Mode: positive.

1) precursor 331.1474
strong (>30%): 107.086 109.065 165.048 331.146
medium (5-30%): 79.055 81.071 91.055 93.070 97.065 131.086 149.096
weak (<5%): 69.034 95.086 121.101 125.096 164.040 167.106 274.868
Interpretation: Best ion formula, uncertain: C18H23N2O2S+. Observed at 2.3 min.
Fragment ions: 79.055: C6H7+ | 81.071: C6H9+ | 91.055: C7H7+ | 93.070: C7H9+ | 95.086: C7H11+ | 97.065: C6H9O+ | 107.086: C8H11+ | 109.065: C7H9O+ | 121.101: C9H13+ | 131.086: C10H11+ | 149.096: C10H13O+ | 165.048: C8H9N2S+ | 167.106: C10H15O2+ | 331.146: C18H23N2O2S+ precursor

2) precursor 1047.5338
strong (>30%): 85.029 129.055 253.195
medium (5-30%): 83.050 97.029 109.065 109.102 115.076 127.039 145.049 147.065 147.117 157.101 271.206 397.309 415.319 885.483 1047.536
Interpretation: Likely formula C51H84O23 ([M+H-H2O]+, ion C51H83O22+). Class: Steroids and steroid derivatives. Observed at 2.1 min.
Possible structures for C51H84O23 [M+H-H2O]+ (probability): CC(CCC1(O)OC2CC3C4CC=C5CC(OC6OC(COC7OC(CO)C(O)C(O)C7O)C(O)C(O)C6OC6OC(C)C(O)C(O)C6O)CCC5(C)C4CCC3(C)C2C1C)COC1OC(CO)C(O)C(O)C1O (0.07) | Protodeltonin, CC(CCC1(O)OC2CC3C4CC=C5CC(OC6OC(CO)C(OC7OC(CO)C(O)C(O)C7O)C(O)C6OC6OC(C)C(O)C(O)C6O)CCC5(C)C4CCC3(C)C2C1C)COC1OC(CO)C(O)C(O)C1O (0.04) | something else (0.89)
Fragment ions: 83.050: C5H7O+ | 85.029: C4H5O2+ | 97.029: C5H5O2+ | 109.065: C7H9O+ | 109.102: C8H13+ | 115.076: C6H11O2+ | 127.039: C6H7O3+ | 129.055: C6H9O3+ | 145.049: C6H9O4+ | 147.065: C6H11O4+ | 147.117: C11H15+ | 157.101: C12H13+ | 253.195: C19H25+ | 271.206: C19H27O+ | 397.309: C27H41O2+ | 415.319: C27H43O3+ | 885.483: C45H73O17+ | 1047.536: C51H83O22+ precursor

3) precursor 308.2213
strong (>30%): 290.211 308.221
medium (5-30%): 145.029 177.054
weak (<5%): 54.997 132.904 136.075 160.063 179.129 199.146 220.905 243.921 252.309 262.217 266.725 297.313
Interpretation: Likely formula C18H29NO3 ([M+H]+, ion C18H30NO3+). Observed at 2.3 min.
Possible structures for C18H29NO3 [M+H]+ (probability): O=C(O)CC1(CN2CC3(CCCCC3)CC2=O)CCCCC1 (0.39) | something else (0.61)
Fragment ions: 136.075: C8H10NO+ | 145.029: C9H5O2+ | 262.217: C17H28NO+ (loss of CH2O2) | 290.211: C18H28NO2+ (loss of H2O) | 308.221: C18H30NO3+ precursor

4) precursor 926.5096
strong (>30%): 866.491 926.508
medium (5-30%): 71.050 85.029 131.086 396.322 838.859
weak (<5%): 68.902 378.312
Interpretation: Best ion formula, uncertain: C47H76NO17+. This scan alone may not settle the call. Observed at 2.1 min.
Fragment ions: 71.050: C4H7O+ | 85.029: C4H5O2+ | 131.086: C10H11+ | 378.312: C24H42O3+• | 866.491: C45H72NO15+ (loss of C2H4O2) | 926.508: C47H76NO17+ precursor

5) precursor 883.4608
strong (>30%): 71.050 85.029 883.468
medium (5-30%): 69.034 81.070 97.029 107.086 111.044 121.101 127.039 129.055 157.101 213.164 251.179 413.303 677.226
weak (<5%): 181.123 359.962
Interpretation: By mass alone: 157.101 C12H13+, 121.101 C9H13+, 107.086 C8H11+, 97.029 C5H5O2+, 85.029 C4H5O2+, 81.070 C6H9+, 71.050 C4H7O+, 69.034 C4H5O+. Observed at 2.4 min.

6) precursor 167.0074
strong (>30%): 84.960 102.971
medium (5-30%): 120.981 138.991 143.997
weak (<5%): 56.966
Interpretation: Reads as inorganic or metal-containing ion. Observed at 2.2 min.

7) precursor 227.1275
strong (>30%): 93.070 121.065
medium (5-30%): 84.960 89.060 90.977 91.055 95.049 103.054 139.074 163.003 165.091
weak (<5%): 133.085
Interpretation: [M+H]+ of C12H18O4; best candidate, uncertain: 2-[2-(2-phenoxyethoxy)ethoxy]ethanol, OCCOCCOCCOc1ccccc1. Class: Phenol ethers. Observed at 2.0 min.
Possible structures for C12H18O4 [M+H]+ (probability): 2-[2-(2-phenoxyethoxy)ethoxy]ethanol, OCCOCCOCCOc1ccccc1 (0.63) | something else (0.37)
Fragment ions: 89.060: C4H9O2+ | 91.055: C7H7+ | 93.070: C7H9+ | 95.049: C6H7O+ | 103.054: C8H7+ | 121.065: C8H9O+ | 133.085: C6H13O3+ (loss of C6H6O) | 165.091: C10H13O2+ (loss of C2H6O2)

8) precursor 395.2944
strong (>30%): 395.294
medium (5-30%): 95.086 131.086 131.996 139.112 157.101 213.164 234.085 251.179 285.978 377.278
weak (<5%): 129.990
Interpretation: Best ion formula, uncertain: C27H39O2+. Observed at 2.1 min.
Possible structures for C27H38O2 [M+H]+ (probability): CCCCCc1cc2c(cc1C=CC=CC(C)=CC(=O)O)C(C)(C)CCC2(C)C (0.11) | C=C1C(=CC=C2CCCC3(C)C2CCC3C(C)C=CC(=O)C2CC2)CCCC1O (0.06) | C=C1C(=CC=C2CCCC3(C)C2CCC3C(C)C#CC=C(C)C)CC(O)CC1O (0.06) | CC1C=CC(C(C)C2CCC3C4C=CC5CC=CCC5(C)C4CCC23C)OC1=O (0.05) | Cc1cccc2c1CCC1C2CCC2(C)C1CC1OC3(CCC(C)CO3)C(C)C12 (0.04) | something else (0.68)
Fragment ions: 95.086: C7H11+ | 131.086: C10H11+ | 139.112: C9H15O+ | 157.101: C12H13+ | 213.164: C16H21+ | 251.179: C19H23+ | 395.294: C27H39O2+ precursor

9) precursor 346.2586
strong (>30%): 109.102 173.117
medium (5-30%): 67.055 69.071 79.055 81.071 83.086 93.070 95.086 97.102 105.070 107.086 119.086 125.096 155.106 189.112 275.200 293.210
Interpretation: Likely formula C18H32O5 ([M+NH4]+, ion C18H36NO5+). Class: Fatty Acyls. Observed at 2.5 min.
Fragment ions: 67.055: C5H7+ | 69.071: C5H9+ | 79.055: C6H7+ | 81.071: C6H9+ | 83.086: C6H11+ | 93.070: C7H9+ | 95.086: C7H11+ | 97.102: C7H13+ | 105.070: C8H9+ | 107.086: C8H11+ | 109.102: C8H13+ | 119.086: C9H11+ | 125.096: C8H13O+ | 155.106: C9H15O2+ | 173.117: C9H17O3+ | 189.112: C9H17O4+ | 275.200: C18H27O2+ (loss of H9NO3) | 293.210: C18H29O3+ (loss of 2 H2O + NH3)

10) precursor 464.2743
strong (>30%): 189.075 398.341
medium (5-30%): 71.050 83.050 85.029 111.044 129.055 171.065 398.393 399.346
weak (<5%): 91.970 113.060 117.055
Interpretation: By mass alone: 85.029 C4H5O2+, 71.050 C4H7O+. Observed at 2.3 min.

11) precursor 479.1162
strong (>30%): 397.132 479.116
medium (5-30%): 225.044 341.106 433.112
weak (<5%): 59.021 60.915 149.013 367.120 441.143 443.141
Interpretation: Losses from the precursor: HCl to 443.141, CH2O2 to 433.112. Observed at 3.2 min.

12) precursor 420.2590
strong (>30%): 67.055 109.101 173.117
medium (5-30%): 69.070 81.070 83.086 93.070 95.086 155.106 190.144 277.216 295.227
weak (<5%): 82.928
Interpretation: Best ion formula, uncertain: C20H38NO8+. Observed at 2.5 min.
Fragment ions: 67.055: C5H7+ | 69.070: C5H9+ | 81.070: C6H9+ | 83.086: C6H11+ | 93.070: C7H9+ | 95.086: C7H11+ | 109.101: C8H13+ | 155.106: C9H15O2+ | 173.117: C9H17O3+ | 190.144: C9H20NO3+ | 277.216: C18H29O2+ | 295.227: C18H31O3+

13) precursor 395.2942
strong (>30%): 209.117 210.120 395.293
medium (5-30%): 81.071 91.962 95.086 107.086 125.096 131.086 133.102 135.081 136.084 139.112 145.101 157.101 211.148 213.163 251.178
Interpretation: Best ion formula, uncertain: C27H39O2+. Another ion of the same compound would help confirm this. Observed at 2.5 min.
Fragment ions: 81.071: C6H9+ | 95.086: C7H11+ | 107.086: C8H11+ | 125.096: C8H13O+ | 131.086: C10H11+ | 133.102: C10H13+ | 135.081: C9H11O+ | 139.112: C9H15O+ | 145.101: C11H13+ | 157.101: C12H13+ | 211.148: C16H19+ | 213.163: C16H21+ | 251.178: C19H23+ | 395.293: C27H39O2+ precursor

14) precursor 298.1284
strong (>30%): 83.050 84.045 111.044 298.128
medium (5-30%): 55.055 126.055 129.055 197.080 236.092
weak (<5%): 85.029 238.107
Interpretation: Best ion formula, uncertain: C14H20NO6+. Observed at 2.2 min.
Fragment ions: 55.055: C4H7+ | 83.050: C5H7O+ | 84.045: C4H6NO+ | 85.029: C4H5O2+ | 111.044: C6H7O2+ | 126.055: C6H8NO2+ | 129.055: C6H9O3+ | 197.080: C10H13O4+ | 236.092: C12H14NO4+ (loss of C2H6O2) | 298.128: C14H20NO6+ precursor

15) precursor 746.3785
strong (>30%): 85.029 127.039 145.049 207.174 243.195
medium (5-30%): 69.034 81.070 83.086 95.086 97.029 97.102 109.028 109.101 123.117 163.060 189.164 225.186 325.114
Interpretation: By mass alone: 123.117 C9H15+, 109.101 C8H13+, 97.102 C7H13+, 95.086 C7H11+, 85.029 C4H5O2+, 83.086 C6H11+, 81.070 C6H9+, 69.034 C4H5O+. Observed at 2.3 min.

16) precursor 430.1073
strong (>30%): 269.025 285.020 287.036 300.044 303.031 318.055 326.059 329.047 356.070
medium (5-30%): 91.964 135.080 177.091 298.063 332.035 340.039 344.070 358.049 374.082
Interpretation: Tentative formulas, best first: C28H16NO4+ 0.27. Observed at 2.4 min.

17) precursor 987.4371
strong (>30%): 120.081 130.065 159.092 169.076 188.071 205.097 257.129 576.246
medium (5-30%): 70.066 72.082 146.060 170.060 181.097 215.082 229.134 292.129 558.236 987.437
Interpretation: Best ion formula, uncertain: C51H59N10O11+. Observed at 2.6 min.
Fragment ions: 70.066: C4H8N+ | 72.082: C4H10N+ | 120.081: C8H10N+ | 130.065: C9H8N+ | 146.060: C9H8NO+ | 159.092: C10H11N2+ | 169.076: C11H9N2+ | 170.060: C11H8NO+ | 181.097: C9H13N2O2+ | 188.071: C11H10NO2+ | 205.097: C11H13N2O2+ | 215.082: C12H11N2O2+ | 229.134: C14H17N2O+ | 257.129: C15H17N2O2+ | 987.437: C51H59N10O11+ precursor

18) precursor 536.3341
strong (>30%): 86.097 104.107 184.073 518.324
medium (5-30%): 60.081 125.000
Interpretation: Tentatively the lipid LPC 18:2;O (C26H50NO8P, [M+H]+). Observed at 3.4 min.
Fragment ions: 60.081: C3H10N+ | 86.097: C5H12N+ | 104.107: C5H14NO+ | 125.000: C2H6O4P+ | 184.073: C5H15NO4P+ | 518.324: C26H49NO7P+ (loss of H2O)

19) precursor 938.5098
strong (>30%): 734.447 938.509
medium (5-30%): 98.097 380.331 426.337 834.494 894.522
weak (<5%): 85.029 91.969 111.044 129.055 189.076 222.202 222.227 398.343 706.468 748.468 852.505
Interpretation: Losses from the precursor: CO2 to 894.522. By mass alone: 129.055 C6H9O3+, 98.097 C6H12N+. Observed at 2.2 min.

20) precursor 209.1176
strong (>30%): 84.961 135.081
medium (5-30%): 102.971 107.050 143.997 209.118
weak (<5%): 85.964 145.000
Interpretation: Best ion formula, uncertain: C12H17O3+. This spectrum alone may not be enough to confirm it. Observed at 3.3 min.
Fragment ions: 107.050: C7H7O+ | 135.081: C9H11O+ (loss of C3H6O2) | 209.118: C12H17O3+ precursor

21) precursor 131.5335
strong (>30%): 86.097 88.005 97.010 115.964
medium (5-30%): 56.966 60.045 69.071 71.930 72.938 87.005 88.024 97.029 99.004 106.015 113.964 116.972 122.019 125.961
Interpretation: No annotation. Observed at 2.5 min.

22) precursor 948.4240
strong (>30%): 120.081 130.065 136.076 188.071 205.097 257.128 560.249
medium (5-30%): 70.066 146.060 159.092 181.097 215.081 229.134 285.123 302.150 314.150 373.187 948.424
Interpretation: Likely formula C49H57N9O11 ([M+H]+, ion C49H58N9O11+). Class: Carboxylic acids and derivatives. Observed at 2.4 min.
Fragment ions: 70.066: C4H8N+ | 120.081: C8H10N+ | 130.065: C9H8N+ | 136.076: C8H10NO+ | 146.060: C9H8NO+ | 159.092: C10H11N2+ | 181.097: C9H13N2O2+ | 188.071: C11H10NO2+ | 205.097: C11H13N2O2+ | 215.081: C12H11N2O2+ | 229.134: C14H17N2O+ | 257.128: C15H17N2O2+ | 314.150: C17H20N3O3+ | 948.424: C49H58N9O11+ precursor

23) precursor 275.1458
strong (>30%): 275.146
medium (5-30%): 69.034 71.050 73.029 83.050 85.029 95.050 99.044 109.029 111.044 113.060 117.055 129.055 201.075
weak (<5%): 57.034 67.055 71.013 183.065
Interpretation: By mass alone: 95.050 C6H7O+, 83.050 C5H7O+, 73.029 C3H5O2+, 71.050 C4H7O+, 71.013 C3H3O2+, 69.034 C4H5O+, 67.055 C5H7+, 57.034 C3H5O+. Observed at 2.2 min.

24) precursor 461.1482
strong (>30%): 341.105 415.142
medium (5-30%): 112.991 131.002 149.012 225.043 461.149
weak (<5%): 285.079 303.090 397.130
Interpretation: Tentative formulas, best first: C21H25N4O6S+ 0.23. Losses from the precursor: CH2O2 to 415.142. Observed at 2.4 min.

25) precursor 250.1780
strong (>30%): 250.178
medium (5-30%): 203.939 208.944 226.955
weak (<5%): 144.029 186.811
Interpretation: Reads as inorganic or metal-containing ion. Observed at 2.9 min.

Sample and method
Organism or sample type: Solanum tuberosum
Acquired on: Orbitrap
This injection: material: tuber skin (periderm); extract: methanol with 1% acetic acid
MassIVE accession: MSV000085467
